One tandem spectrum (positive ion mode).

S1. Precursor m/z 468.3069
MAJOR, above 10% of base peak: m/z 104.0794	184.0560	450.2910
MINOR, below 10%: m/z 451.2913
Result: The ion is C22H47NO7P+. A better scan would help confirm this. It comes off at 6.4 min.

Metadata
Acquired on: LTQ Velos ETD
Run type: pooled QC
Method: LC-MS/MS lipidomics, positive mode
Dataset: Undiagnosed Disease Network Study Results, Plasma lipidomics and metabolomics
